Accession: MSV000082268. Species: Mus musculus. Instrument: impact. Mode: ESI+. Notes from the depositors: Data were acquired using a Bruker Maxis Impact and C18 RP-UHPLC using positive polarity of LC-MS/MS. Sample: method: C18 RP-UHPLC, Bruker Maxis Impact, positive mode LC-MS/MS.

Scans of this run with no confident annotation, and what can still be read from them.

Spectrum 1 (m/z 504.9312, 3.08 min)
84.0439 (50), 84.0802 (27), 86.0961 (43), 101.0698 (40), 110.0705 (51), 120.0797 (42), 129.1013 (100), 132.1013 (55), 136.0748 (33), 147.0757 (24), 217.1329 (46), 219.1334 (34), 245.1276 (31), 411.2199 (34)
Small ions: 132.1013 C6H14NO2+, 101.0698 C4H9N2O+, 86.0961 C5H12N+, 84.0802 C5H10N+, 84.0439 C4H6NO+. No formula scored well. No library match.

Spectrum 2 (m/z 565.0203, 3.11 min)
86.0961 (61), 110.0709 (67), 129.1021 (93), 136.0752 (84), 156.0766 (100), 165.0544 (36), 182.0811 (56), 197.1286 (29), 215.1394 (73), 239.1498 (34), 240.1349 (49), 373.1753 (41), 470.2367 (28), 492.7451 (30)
Small ions: 136.0752 C8H10NO+, 86.0961 C5H12N+. No formula scored well. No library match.

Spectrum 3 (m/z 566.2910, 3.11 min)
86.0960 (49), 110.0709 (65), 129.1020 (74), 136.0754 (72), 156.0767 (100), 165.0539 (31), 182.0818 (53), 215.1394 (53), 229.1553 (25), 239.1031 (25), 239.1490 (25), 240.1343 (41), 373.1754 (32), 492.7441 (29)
Small ions: 136.0754 C8H10NO+, 86.0960 C5H12N+. No formula scored well. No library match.

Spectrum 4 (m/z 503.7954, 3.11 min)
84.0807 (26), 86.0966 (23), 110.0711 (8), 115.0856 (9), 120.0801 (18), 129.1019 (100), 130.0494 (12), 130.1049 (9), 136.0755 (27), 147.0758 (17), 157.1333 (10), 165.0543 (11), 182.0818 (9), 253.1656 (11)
Small ions: 157.1333 C8H17N2O+, 136.0755 C8H10NO+, 130.0494 C5H8NO3+, 115.0856 C5H11N2O+, 86.0966 C5H12N+, 84.0807 C5H10N+. No formula scored well. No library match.

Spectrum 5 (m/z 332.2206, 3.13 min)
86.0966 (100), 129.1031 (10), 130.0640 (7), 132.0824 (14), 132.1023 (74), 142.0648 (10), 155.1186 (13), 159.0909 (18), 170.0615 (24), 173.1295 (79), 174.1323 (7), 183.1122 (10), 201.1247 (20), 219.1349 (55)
Best ion formula, uncertain: C20H30NO3+. This spectrum alone may not be enough to confirm it.

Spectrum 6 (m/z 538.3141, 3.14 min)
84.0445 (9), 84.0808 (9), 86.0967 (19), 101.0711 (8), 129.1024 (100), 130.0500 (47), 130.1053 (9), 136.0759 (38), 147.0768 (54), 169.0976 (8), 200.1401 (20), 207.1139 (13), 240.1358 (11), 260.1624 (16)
Small ions: 101.0711 C4H9N2O+, 86.0967 C5H12N+, 84.0808 C5H10N+, 84.0445 C4H6NO+. No formula scored well. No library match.

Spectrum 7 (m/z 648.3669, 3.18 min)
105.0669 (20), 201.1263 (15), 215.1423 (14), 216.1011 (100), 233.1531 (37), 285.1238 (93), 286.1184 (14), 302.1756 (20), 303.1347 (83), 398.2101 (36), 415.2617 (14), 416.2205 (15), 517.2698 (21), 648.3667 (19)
No formula scored well. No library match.

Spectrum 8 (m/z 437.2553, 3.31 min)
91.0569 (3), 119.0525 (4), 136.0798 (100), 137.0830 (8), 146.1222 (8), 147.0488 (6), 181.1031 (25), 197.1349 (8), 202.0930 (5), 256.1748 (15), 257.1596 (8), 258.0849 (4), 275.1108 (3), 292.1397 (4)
Best ion formula, uncertain: C25H33N4O3+. A better scan would help confirm this. Much of the strong signal is not assigned to this ion.

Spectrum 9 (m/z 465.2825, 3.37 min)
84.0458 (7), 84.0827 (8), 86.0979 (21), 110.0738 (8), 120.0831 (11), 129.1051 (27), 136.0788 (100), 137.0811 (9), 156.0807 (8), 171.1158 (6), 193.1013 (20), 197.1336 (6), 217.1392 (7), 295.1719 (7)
Small ions: 171.1158 C13H15+. No formula scored well. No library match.

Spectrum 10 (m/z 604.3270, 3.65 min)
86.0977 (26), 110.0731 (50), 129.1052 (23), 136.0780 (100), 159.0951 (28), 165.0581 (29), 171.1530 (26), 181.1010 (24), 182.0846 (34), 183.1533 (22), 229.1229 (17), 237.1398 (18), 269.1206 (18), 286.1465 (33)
Best ion formula, uncertain: C30H46N5O8+. A better scan would help confirm this.

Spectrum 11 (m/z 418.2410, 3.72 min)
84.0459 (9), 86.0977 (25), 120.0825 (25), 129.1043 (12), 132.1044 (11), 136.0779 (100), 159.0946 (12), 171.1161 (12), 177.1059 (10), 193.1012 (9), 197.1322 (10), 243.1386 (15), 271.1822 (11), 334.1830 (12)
Small ions: 171.1161 C13H15+. No formula scored well. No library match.

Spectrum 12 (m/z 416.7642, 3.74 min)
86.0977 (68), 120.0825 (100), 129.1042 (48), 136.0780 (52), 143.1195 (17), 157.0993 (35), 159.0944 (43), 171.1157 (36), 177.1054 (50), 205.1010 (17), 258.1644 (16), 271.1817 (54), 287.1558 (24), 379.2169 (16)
Small ions: 171.1157 C13H15+, 157.0993 C12H13+. No formula scored well. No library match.

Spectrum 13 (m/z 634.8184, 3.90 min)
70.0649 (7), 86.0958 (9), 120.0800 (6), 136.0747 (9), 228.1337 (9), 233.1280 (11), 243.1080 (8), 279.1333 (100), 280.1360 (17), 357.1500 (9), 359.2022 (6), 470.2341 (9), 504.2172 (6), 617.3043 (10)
Small ions: 86.0958 C5H12N+, 70.0649 C4H8N+. No formula scored well. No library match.

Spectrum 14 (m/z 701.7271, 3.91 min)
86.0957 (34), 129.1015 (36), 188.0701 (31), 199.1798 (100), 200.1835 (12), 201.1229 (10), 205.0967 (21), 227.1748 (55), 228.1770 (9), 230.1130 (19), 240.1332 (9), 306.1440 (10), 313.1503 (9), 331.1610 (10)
Small ions: 86.0957 C5H12N+. No formula scored well. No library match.

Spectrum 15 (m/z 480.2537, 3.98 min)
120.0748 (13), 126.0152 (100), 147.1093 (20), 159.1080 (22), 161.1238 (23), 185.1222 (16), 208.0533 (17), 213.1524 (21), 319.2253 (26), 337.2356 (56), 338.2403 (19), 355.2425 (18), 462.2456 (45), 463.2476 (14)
No formula scored well. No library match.

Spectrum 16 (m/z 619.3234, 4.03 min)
120.0778 (87), 169.0942 (15, C6H11N5O+•), 204.1303 (17), 217.1296 (34), 219.1456 (100), 227.0983 (42, C5H15N4O6+), 245.1235 (19), 247.1391 (54), 326.1661 (35), 351.1964 (25, C12H27N6O6+), 460.7388 (15), 477.9819 (20), 539.9959 (54), 558.0076 (18)
Best ion formula, uncertain: C33H43N6O6+.

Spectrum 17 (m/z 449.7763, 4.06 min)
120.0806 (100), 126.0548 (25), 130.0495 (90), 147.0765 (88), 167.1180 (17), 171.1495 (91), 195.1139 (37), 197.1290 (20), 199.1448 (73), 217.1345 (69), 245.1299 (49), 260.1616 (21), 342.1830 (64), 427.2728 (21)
Small ions: 130.0495 C5H8NO3+, 126.0548 C6H8NO2+. No formula scored well. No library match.

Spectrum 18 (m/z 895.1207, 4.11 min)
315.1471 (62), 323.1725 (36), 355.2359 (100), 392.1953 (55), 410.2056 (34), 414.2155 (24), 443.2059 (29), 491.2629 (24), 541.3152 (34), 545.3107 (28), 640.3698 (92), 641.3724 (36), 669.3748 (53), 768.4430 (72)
No formula scored well. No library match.

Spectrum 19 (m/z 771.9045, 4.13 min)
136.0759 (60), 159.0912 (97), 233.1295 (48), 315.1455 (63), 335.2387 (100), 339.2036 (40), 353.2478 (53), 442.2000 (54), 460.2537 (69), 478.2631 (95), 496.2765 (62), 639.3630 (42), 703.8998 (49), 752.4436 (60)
No formula scored well. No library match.

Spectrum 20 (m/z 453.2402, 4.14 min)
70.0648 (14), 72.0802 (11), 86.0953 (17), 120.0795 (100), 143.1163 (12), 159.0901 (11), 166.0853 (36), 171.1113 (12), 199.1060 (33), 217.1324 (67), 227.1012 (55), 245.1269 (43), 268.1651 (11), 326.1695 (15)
Small ions: 159.0901 C10H11N2+, 86.0953 C5H12N+, 72.0802 C4H10N+, 70.0648 C4H8N+. Candidate ion formulas, none certain: C23H37N2O5S+, score 0.16. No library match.

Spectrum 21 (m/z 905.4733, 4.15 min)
217.1323 (16, C13H17N2O+), 227.1017 (35), 245.1273 (15, C14H17N2O2+), 268.1644 (15, C13H22N3O3+), 326.1697 (40), 330.2013 (9), 471.2217 (15), 491.2480 (100), 492.2507 (28), 570.2891 (15), 735.3679 (67), 736.3705 (30), 740.3943 (13), 905.4730 (36, C46H65N8O11+ precursor)
Likely CC(NC(=O)C(N)C(C)C)C(=O)N1CCCC1C(=O)NC(Cc1ccccc1)C(=O)N1CCCC1C(=O)NC(CCC(=O)O)C(=O)NC(C(=O)NC(Cc1ccccc1)C(=O)O)C(C)C or a close isomer (C46H64N8O11, [M+H]+).
Candidates for C46H64N8O11 [M+H]+, with the chance of each: 0.78 CC(NC(=O)C(N)C(C)C)C(=O)N1CCCC1C(=O)NC(Cc1ccccc1)C(=O)N1CCCC1C(=O)NC(CCC(=O)O)C(=O)NC(C(=O)NC(Cc1ccccc1)C(=O)O)C(C)C; 0.22 not listed

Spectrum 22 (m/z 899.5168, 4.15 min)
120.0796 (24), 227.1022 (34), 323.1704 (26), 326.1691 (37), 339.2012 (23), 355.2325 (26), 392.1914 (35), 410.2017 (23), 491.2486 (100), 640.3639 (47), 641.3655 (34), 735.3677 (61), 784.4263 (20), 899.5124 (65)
No formula scored well. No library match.

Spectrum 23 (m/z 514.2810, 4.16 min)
126.0208 (55, C2H8NO3S+), 208.0628 (19, C7H14NO4S+), 227.1425 (26, C16H19O+), 253.1586 (20, C15H25OS+), 307.2406 (18), 317.2249 (28), 335.2357 (100), 336.2378 (28), 353.2461 (68), 354.2482 (24), 460.2485 (40, C26H38NO4S+ loss of 3 H2O), 461.2527 (18), 462.2640 (29), 478.2593 (40, C26H40NO5S+ loss of 2 H2O)
[M+H]+ of C26H43NO7S; best candidate, uncertain: 7-oxo-taurodeoxycholate, CC(CCC(=O)NCCS(=O)(=O)O)C1CCC2C3C(=O)CC4CC(O)CCC4(C)C3CC(O)C12C.
Candidates for C26H43NO7S [M+H]+, with the chance of each: 0.70 7-oxo-taurodeoxycholate, CC(CCC(=O)NCCS(=O)(=O)O)C1CCC2C3C(=O)CC4CC(O)CCC4(C)C3CC(O)C12C; 0.30 not listed

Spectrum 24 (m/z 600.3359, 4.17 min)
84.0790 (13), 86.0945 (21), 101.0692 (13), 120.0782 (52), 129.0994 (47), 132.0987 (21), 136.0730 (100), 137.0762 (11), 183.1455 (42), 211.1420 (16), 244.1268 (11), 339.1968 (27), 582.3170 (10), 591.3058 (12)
Small ions: 101.0692 C4H9N2O+, 86.0945 C5H12N+, 84.0790 C5H10N+. No formula scored well. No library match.

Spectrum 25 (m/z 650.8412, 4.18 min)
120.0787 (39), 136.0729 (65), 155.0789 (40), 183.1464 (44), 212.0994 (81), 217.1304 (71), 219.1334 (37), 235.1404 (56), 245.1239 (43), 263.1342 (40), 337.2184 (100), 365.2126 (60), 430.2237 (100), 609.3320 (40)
No formula scored well. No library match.

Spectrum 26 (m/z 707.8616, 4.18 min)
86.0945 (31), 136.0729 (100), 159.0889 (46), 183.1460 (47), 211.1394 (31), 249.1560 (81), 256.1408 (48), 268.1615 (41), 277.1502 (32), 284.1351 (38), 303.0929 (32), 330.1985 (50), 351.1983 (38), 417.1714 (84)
Small ions: 86.0945 C5H12N+. No formula scored well. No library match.

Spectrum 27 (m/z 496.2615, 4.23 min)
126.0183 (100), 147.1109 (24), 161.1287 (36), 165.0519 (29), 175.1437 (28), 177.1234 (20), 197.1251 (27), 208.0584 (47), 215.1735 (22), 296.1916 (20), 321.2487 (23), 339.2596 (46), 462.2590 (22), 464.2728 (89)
Small ions: 147.1109 C6H15N2O2+, 126.0183 C5H4NO3+. No formula scored well. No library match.

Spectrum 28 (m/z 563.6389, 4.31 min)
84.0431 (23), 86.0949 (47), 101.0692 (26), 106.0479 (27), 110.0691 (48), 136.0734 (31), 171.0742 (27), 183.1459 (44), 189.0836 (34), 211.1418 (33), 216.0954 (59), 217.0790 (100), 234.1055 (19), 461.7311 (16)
Small ions: 106.0479 C3H8NO3+, 101.0692 C4H9N2O+, 86.0949 C5H12N+, 84.0431 C4H6NO+. No formula scored well. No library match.

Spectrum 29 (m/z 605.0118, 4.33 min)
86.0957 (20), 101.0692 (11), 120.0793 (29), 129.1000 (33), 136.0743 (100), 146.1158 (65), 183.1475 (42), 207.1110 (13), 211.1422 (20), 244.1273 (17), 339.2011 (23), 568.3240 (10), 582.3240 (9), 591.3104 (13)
Small ions: 101.0692 C4H9N2O+, 86.0957 C5H12N+. No formula scored well. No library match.
